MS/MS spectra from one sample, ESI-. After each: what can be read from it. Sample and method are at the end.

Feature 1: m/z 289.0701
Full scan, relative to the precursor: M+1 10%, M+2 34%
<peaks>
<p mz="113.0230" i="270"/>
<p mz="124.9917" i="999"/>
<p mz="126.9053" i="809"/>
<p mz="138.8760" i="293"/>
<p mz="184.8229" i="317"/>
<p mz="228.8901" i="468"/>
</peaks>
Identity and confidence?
Ion formula C9H18ClO8-; adduct and structure open. This ion alone may not settle the call. Much of the strong signal is not assigned to this ion. RT 28 s.

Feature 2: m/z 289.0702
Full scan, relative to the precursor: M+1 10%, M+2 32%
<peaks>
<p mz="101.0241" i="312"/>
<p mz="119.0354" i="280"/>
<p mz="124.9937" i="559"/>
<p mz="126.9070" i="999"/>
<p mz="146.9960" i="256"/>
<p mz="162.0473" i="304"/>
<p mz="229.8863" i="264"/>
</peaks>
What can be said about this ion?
Ion formula C9H18ClO8-; adduct and structure open. This ion alone may not settle the call. Much of the strong signal is not assigned to this ion. RT 29 s.

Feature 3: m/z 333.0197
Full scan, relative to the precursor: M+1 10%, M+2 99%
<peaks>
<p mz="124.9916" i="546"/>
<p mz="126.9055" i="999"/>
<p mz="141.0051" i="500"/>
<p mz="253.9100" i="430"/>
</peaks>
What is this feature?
Ion formula probably C9H18BrO8-. This scan alone may not settle the call. Much of the strong signal is not assigned to this ion. RT 29 s.

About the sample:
Organism: Asparagopsis taxiformis
Acquired on: Bruker timsTOF
Preparation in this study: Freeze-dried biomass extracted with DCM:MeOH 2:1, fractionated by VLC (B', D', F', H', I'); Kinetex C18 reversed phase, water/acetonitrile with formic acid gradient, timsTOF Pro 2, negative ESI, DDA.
Time: Winter
Sampling year: 2022
Material: gametophyte thalli
This injection: site: Bat galim
Title: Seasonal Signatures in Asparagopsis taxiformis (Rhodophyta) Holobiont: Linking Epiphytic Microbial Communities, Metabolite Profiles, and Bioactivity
